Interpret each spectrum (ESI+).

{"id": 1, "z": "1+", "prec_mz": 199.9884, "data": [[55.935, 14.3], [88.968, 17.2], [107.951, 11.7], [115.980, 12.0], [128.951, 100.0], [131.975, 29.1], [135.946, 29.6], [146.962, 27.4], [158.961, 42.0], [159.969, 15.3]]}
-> Likely inorganic or metal-containing ion. Retention time: 557 s.

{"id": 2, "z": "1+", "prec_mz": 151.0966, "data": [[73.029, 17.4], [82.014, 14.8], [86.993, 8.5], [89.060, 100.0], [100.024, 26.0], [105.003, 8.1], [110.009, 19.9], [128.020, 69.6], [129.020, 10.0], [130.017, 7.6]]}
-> [M+H]+ of C6H14O4; a weak lead is Triethylene glycol, OCCOCCOCCO or something close to it. Some main peaks are unassigned, so the spectrum may be mixed. Retention time: 578 s.

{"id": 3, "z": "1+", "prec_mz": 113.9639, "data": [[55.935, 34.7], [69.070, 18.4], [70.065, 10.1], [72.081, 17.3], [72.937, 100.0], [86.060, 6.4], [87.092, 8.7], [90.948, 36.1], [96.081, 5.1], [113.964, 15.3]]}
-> Likely iron adduct ion: FeC2H4NO+. Retention time: 572 s.

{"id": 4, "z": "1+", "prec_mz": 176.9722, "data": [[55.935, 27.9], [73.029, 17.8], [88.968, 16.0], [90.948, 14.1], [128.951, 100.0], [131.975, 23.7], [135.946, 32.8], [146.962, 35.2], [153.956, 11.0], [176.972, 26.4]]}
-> Likely inorganic or metal-containing ion. Retention time: 553 s.

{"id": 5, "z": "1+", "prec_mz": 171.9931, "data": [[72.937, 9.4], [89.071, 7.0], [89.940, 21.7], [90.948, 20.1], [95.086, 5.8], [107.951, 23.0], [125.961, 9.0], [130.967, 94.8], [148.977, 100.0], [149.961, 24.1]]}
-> Likely inorganic or metal-containing ion. Retention time: 566 s.

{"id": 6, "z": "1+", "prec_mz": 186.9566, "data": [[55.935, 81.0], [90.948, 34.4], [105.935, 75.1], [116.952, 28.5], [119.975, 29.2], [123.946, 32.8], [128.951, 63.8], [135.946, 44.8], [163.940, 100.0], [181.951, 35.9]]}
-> Likely inorganic or metal-containing ion. Retention time: 560 s.

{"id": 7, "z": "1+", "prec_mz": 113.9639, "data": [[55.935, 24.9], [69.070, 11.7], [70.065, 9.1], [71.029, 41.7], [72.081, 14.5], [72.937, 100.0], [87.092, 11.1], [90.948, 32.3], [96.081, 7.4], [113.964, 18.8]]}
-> Likely iron adduct ion: FeC2H4NO+. Retention time: 561 s.

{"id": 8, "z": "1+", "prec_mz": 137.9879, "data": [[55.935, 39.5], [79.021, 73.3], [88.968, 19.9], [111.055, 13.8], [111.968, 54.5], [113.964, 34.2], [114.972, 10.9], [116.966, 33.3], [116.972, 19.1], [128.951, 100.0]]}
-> Likely inorganic or metal-containing ion. Retention time: 563 s.

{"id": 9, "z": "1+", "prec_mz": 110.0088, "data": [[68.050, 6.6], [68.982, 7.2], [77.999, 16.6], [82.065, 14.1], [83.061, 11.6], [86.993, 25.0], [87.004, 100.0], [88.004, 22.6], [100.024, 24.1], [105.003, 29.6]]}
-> Likely magnesium adduct ion: MgC3H4NO2+. Retention time: 576 s.

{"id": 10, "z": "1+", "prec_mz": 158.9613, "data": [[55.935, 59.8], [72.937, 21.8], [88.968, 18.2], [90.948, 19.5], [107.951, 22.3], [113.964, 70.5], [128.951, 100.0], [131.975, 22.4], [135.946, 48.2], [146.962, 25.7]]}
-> Likely inorganic or metal-containing ion. Retention time: 571 s.

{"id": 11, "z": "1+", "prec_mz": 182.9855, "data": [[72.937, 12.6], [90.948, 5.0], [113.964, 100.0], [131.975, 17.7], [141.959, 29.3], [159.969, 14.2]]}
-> Likely inorganic or metal-containing ion. Retention time: 558 s.

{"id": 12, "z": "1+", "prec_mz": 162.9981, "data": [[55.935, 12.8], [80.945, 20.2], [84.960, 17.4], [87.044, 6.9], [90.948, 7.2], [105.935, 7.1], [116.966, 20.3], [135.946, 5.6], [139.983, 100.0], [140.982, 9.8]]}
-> Likely inorganic or metal-containing ion. Retention time: 570 s.

{"id": 13, "z": "1+", "prec_mz": 223.1177, "data": [[73.029, 100.0, "C3H5O2+"], [89.060, 28.0, "C4H9O2+ (piece *CCOCCO)"], [113.964, 15.2], [133.086, 10.0, "C6H13O3+ (piece *CCOCCOCCO)"], [141.959, 17.3], [155.975, 25.1], [156.983, 10.2], [159.969, 9.2], [177.957, 15.0], [200.973, 32.5]]}
-> [M+H]+ of C9H18O6, probably 2-[2-[2-(2-hydroxyethoxy)ethoxy]ethoxy]ethyl formate, O=COCCOCCOCCOCCO. Retention time: 571 s.
Possible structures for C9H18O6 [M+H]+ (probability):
- 2-[2-[2-(2-hydroxyethoxy)ethoxy]ethoxy]ethyl formate, O=COCCOCCOCCOCCO: 75%
- not listed: 25%

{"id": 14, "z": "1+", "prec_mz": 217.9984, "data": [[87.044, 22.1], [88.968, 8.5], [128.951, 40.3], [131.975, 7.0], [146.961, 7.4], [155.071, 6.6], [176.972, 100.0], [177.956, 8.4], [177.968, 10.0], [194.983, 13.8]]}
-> Likely inorganic or metal-containing ion. Retention time: 565 s.

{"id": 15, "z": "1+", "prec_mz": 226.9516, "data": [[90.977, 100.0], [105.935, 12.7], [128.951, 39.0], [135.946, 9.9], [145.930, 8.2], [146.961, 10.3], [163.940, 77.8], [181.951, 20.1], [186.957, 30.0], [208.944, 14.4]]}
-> Likely inorganic or metal-containing ion. Retention time: 576 s.

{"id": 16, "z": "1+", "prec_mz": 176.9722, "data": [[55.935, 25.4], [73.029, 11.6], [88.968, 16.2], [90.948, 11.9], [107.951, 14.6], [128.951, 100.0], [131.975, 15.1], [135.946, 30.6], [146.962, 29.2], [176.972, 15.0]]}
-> Likely inorganic or metal-containing ion. Retention time: 563 s.

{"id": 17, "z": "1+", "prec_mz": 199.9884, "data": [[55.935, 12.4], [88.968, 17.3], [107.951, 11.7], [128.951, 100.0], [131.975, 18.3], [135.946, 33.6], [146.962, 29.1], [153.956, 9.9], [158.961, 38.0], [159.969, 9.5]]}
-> Likely inorganic or metal-containing ion. Retention time: 578 s.

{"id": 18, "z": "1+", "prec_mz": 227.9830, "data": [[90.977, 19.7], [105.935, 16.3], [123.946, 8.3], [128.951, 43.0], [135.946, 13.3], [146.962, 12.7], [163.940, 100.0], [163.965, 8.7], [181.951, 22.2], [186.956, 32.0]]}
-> Likely inorganic or metal-containing ion. Retention time: 564 s.

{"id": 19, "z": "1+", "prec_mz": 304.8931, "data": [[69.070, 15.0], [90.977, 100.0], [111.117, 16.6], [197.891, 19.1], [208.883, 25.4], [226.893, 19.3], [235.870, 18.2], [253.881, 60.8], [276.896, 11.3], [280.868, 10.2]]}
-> Likely inorganic or metal-containing ion. Retention time: 557 s.

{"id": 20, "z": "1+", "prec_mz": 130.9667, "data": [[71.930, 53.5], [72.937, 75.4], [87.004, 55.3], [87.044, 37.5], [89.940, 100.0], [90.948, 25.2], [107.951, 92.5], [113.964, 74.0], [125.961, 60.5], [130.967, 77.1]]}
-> Likely iron adduct ion: FeC2H5NO2+. Retention time: 563 s.

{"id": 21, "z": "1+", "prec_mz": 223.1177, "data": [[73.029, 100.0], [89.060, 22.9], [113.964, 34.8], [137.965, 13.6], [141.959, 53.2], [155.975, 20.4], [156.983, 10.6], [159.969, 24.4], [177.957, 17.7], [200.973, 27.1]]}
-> [M+H]+ of C9H18O6, probably 2-[2-[2-(2-hydroxyethoxy)ethoxy]ethoxy]ethyl formate, O=COCCOCCOCCOCCO. Some main peaks are unassigned, so the spectrum may be mixed. Retention time: 560 s.

{"id": 22, "z": "1+", "prec_mz": 135.0655, "data": [[55.935, 29.8], [59.050, 8.1, "C3H7O+ (C2H4O3 lost)"], [72.937, 5.9], [73.029, 100.0, "C3H5O2+ (C2H6O2 lost)"], [73.065, 9.1, "C4H9O+ (CH2O3 lost)"], [74.953, 6.0], [90.948, 31.4], [91.054, 32.3], [118.065, 6.2], [135.067, 16.1]]}
-> C5H11O4+; most likely C5H10O4 as [M+H]+. No structure assigned. Retention time: 571 s.

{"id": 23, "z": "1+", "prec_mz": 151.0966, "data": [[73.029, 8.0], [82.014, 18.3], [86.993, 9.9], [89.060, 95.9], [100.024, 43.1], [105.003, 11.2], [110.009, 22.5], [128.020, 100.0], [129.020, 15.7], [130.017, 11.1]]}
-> The ion is C6H15O4+. Some main peaks are unassigned, so the spectrum may be mixed. Retention time: 557 s.

{"id": 24, "z": "1+", "prec_mz": 312.1655, "data": [[73.029, 100.0, "C3H5O2+"], [87.044, 7.5, "C4H7O2+"], [89.060, 53.0, "C4H9O2+"], [90.977, 11.8], [133.086, 34.1, "C6H13O3+"], [239.149, 48.7, "C10H23O6+ (C2H3NO2 lost)"], [240.153, 8.9], [248.901, 6.9], [267.144, 9.8, "C11H23O7+ (CH3NO lost)"], [312.164, 5.9, "C12H26NO8+ precursor"]]}
-> C12H26NO8+; most likely C12H22O8 as [M+NH4]+. No structure assigned. Retention time: 559 s.
Possible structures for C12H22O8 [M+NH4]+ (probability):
- O=COCCOCCOCCOCCOCCOC=O (in silico): 18%
- not listed: 82%

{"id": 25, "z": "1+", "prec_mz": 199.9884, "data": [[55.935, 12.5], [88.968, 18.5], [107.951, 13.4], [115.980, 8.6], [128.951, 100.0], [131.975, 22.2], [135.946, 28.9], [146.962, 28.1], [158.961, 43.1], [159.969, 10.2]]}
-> Likely inorganic or metal-containing ion. Retention time: 568 s.

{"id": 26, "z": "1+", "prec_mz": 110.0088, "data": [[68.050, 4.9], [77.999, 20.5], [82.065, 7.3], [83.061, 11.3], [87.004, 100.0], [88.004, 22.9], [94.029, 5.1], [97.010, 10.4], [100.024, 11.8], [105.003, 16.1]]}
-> Likely magnesium adduct ion: MgC3H4NO2+. Retention time: 565 s.

{"id": 27, "z": "1+", "prec_mz": 168.1232, "data": [[84.960, 18.1], [89.060, 100.0, "C4H9O2+ (C2H9NO2 lost)"], [107.070, 6.6, "C4H11O3+ (C2H7NO lost)"], [109.065, 8.7], [128.020, 13.3], [128.971, 7.1], [133.086, 11.0, "C6H13O3+ (H2O + NH3 lost)"], [146.030, 12.7], [151.097, 53.7, "C6H15O4+ (NH3 lost)"], [152.100, 6.3]]}
-> [M+NH4]+ of C6H14O4; a weak lead is Triethylene glycol, OCCOCCOCCO or something close to it. Likely class: Organooxygen compounds. Retention time: 568 s.
Possible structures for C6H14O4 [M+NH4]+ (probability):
- Triethylene glycol, OCCOCCOCCO: 47%
- not listed: 53%

{"id": 28, "z": "1+", "prec_mz": 388.2544, "data": [[69.978, 4.2], [89.060, 100.0, "C4H9O2+ (piece *CCOCCO)"], [90.063, 5.4], [133.086, 64.7, "C6H13O3+ (piece *CCOCCOCCO)"], [154.110, 5.1], [177.113, 13.5, "C8H17O4+ (piece *CCOCCOCCOCCO)"], [215.827, 5.0], [251.912, 5.2], [371.229, 15.6, "C16H35O9+ (NH3 lost)"]]}
-> [M+NH4]+ of C16H34O9, probably Octaethylene glycol, OCCOCCOCCOCCOCCOCCOCCOCCO. Likely class: Organooxygen compounds. Retention time: 562 s.
Possible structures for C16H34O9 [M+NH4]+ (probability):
- Octaethylene glycol, OCCOCCOCCOCCOCCOCCOCCOCCO: 89%
- not listed: 11%

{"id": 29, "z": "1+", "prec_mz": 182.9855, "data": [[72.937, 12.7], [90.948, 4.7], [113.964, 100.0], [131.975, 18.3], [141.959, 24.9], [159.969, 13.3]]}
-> Likely inorganic or metal-containing ion. Retention time: 568 s.

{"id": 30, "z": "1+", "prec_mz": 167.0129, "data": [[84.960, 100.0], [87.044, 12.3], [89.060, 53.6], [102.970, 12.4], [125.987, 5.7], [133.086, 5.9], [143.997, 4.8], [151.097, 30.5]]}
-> Likely inorganic or metal-containing ion. Retention time: 569 s.

{"id": 31, "z": "1+", "prec_mz": 388.2541, "data": [[87.044, 6.7, "C4H7O2+"], [89.060, 100.0, "C4H9O2+ (piece *CCOCCO)"], [90.977, 8.9], [133.086, 62.3, "C6H13O3+ (piece *CCOCCOCCO)"], [134.090, 7.3], [153.100, 5.3], [177.112, 23.4, "C8H17O4+ (piece *CCOCCOCCOCCO)"], [260.237, 6.4], [371.228, 28.8, "C16H35O9+ (NH3 lost)"], [384.771, 5.7]]}
-> [M+NH4]+ of C16H34O9, probably Octaethylene glycol, OCCOCCOCCOCCOCCOCCOCCOCCO. Retention time: 572 s.
Possible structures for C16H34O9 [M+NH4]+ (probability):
- Octaethylene glycol, OCCOCCOCCOCCOCCOCCOCCOCCO: 89%
- not listed: 11%

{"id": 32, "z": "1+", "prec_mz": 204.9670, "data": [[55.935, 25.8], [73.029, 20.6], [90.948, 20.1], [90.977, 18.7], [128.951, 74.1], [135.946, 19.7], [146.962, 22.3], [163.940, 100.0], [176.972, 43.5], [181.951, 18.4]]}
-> Likely inorganic or metal-containing ion. Retention time: 577 s.

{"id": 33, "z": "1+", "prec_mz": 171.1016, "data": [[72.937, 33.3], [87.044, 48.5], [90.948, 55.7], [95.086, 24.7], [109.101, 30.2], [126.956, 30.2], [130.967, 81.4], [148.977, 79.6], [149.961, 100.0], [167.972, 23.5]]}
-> Best ion formula, uncertain: C9H15O3+. The call may need more than this one scan. Some main peaks are unassigned, so the spectrum may be mixed. Retention time: 570 s.

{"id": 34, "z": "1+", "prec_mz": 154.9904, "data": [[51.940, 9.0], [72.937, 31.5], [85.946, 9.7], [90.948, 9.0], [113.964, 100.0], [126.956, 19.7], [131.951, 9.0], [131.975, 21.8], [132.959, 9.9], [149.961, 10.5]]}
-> Likely inorganic or metal-containing ion. Retention time: 558 s.

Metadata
MS platform: Q Exactive
Study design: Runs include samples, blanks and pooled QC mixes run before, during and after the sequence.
Sample metadata: method: start of sequence; run type: pooled QC
Title: Laboratory UC Berkeley Metabolomics
Repository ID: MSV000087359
